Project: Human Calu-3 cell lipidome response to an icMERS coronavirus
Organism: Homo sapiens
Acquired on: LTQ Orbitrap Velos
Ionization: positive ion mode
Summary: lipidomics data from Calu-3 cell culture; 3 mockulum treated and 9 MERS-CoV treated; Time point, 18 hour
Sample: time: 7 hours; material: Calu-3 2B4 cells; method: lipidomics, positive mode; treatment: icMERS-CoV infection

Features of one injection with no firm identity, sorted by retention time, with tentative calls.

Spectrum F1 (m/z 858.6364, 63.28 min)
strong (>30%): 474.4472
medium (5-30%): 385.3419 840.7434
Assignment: Ion formula C51H89NO7P+; adduct and structure open. This scan alone may not settle the call.

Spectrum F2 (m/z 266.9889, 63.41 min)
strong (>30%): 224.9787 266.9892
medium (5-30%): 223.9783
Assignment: Reads as inorganic or metal-containing ion. (p = 0.80)

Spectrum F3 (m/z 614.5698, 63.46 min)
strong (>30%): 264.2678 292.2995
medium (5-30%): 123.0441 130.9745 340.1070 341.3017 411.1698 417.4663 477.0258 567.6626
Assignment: Ion formula probably C37H76NO5+. (p = 0.72).
Peaks:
- 292.2995 C20H38N+
- 264.2678 C18H34N+
- 123.0441 C7H7O2+

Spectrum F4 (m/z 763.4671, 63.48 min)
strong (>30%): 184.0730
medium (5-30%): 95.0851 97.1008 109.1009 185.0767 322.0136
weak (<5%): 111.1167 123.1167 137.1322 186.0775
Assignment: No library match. No confident formula. Low-mass fragments fit 109.1009 C8H13+, 97.1008 C7H13+, 95.0851 C7H11+.

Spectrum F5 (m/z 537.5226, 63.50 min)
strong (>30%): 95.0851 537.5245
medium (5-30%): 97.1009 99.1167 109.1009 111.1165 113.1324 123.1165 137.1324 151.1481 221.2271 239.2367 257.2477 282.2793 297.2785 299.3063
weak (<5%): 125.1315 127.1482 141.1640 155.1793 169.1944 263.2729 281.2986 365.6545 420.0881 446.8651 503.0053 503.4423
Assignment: Ion formula probably C35H69O3+. This ion alone may not settle the call. (p = 0.75).
Peaks:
- 537.5245 C35H69O3+ precursor
- 297.2785 C19H37O2+
- 263.2729 C19H35+
- 257.2477 C16H33O2+
- 239.2367 C16H31O+
- 221.2271 C16H29+
- 169.1944 C12H25+
- 155.1793 C11H23+
- 151.1481 C11H19+
- 141.1640 C10H21+
- 137.1324 C10H17+
- 127.1482 C9H19+
- 125.1315 C9H17+
- 123.1165 C9H15+
- 113.1324 C8H17+
- 111.1165 C8H15+
- 109.1009 C8H13+
- 99.1167 C7H15+
- 97.1009 C7H13+
- 95.0851 C7H11+

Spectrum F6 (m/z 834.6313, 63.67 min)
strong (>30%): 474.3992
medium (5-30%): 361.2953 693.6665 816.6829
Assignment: Ion formula C49H89NO7P+; adduct and structure open. This scan alone may not settle the call. (p = 0.91)

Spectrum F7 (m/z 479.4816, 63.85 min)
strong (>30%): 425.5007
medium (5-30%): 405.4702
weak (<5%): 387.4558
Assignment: Ion formula probably C32H63O2+. This scan alone may not settle the call.

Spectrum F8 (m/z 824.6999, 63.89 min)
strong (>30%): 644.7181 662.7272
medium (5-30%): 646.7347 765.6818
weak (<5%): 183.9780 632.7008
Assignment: Probably HexCer 43:2;O2, C49H93NO8, as [M+H]+. This scan alone may not settle the call. (p = 0.80)

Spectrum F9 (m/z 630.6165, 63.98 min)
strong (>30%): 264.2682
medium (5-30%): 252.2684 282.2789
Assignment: Tentatively the lipid Cer 42:2;O2 (C42H81NO3, [M+H-H2O]+). (p = 0.67).
Peaks:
- 282.2789 C18H36NO+
- 264.2682 C18H34N+
- 252.2684 C17H34N+

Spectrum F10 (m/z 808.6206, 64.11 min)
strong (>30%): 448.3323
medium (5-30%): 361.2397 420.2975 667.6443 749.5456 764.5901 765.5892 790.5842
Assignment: Ion formula C47H87NO7P+; adduct and structure open. Class: Glycerophospholipids. This scan alone may not settle the call. (p = 0.97).
Peaks:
- 790.5842 C47H83O7P+•
- 764.5901 C45H83NO6P+
- 749.5456 C44H78O7P+
- 361.2397 C25H31NO+•

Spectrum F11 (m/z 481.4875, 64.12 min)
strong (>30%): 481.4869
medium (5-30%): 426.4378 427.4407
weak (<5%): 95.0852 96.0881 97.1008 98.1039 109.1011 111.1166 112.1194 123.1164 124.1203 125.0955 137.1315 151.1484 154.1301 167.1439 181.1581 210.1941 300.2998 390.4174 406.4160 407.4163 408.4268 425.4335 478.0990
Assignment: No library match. No confident formula. Low-mass fragments fit 123.1164 C9H15+, 111.1166 C8H15+, 109.1011 C8H13+, 97.1008 C7H13+, 95.0852 C7H11+.

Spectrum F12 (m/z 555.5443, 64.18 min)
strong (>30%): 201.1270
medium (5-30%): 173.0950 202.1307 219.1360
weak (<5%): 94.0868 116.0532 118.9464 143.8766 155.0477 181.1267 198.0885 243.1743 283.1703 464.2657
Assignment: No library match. Formula candidates: C34H71N2O3+ 0.63. Top candidate: [M+H]+ of C34H70N2O3.

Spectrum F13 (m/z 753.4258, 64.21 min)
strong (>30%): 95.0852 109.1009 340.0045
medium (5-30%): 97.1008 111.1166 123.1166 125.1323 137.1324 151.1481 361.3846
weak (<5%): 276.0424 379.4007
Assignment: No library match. No confident formula. Low-mass fragments fit 151.1481 C11H19+, 137.1324 C10H17+, 125.1323 C9H17+, 123.1166 C9H15+, 111.1166 C8H15+, 109.1009 C8H13+, 97.1008 C7H13+, 95.0852 C7H11+.

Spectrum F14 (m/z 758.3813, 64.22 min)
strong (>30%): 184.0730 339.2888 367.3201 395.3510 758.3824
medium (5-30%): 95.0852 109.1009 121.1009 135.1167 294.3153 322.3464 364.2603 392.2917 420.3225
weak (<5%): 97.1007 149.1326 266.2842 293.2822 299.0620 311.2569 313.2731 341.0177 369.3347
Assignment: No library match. No confident formula. Low-mass fragments fit 135.1167 C10H15+, 121.1009 C9H13+, 109.1009 C8H13+, 95.0852 C7H11+.

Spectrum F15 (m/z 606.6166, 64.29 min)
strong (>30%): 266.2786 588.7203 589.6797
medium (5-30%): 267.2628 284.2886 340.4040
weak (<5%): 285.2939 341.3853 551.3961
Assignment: Ion formula C40H80NO2+; adduct and structure open. This scan alone may not settle the call. Some main peaks are unassigned, so the spectrum may be mixed.

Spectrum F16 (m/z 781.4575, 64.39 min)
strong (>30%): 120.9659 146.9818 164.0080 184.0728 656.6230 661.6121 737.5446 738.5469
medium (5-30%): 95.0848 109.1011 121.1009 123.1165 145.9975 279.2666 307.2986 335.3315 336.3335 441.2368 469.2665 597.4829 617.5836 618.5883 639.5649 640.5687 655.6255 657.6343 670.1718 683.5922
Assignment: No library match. No confident formula. Low-mass fragments fit 123.1165 C9H15+, 121.1009 C9H13+, 109.1011 C8H13+, 95.0848 C7H11+.

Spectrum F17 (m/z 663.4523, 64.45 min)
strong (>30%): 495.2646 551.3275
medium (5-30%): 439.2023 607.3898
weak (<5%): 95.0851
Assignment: Likely Tris(2,4-di-tert-butylphenyl)phosphate, CC(C)(C)c1ccc(OP(=O)(Oc2ccc(C(C)(C)C)cc2C(C)(C)C)Oc2ccc(C(C)(C)C)cc2C(C)(C)C)c(C(C)(C)C)c1 or a close isomer (C42H63O4P, [M+H]+). (p = 0.75).
Peaks:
- 607.3898 C38H56O4P+
- 551.3275 C34H48O4P+
- 495.2646 C30H40O4P+
- 439.2023 C26H32O4P+
Candidates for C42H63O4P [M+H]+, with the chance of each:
- Tris(2,4-di-tert-butylphenyl)phosphate, CC(C)(C)c1ccc(OP(=O)(Oc2ccc(C(C)(C)C)cc2C(C)(C)C)Oc2ccc(C(C)(C)C)cc2C(C)(C)C)c(C(C)(C)C)c1 40%
- tris(3,5-ditert-butylphenyl) phosphate, CC(C)(C)c1cc(OP(=O)(Oc2cc(C(C)(C)C)cc(C(C)(C)C)c2)Oc2cc(C(C)(C)C)cc(C(C)(C)C)c2)cc(C(C)(C)C)c1 4%
- none of these 56%

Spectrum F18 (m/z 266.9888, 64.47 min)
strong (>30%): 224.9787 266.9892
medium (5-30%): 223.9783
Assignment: Reads as inorganic or metal-containing ion. (p = 0.80)

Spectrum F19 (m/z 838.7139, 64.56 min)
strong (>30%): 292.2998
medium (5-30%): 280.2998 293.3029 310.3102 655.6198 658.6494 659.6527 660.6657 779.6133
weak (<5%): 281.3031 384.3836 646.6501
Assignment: Tentatively the lipid HexCer 44:2;O2 (C50H95NO8, [M+H]+). (p = 0.57).
Peaks:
- 660.6657 C44H86NO2+
- 658.6494 C44H84NO2+
- 655.6198 C41H83O5+
- 310.3102 C20H40NO+
- 292.2998 C20H38N+
- 280.2998 C19H38N+
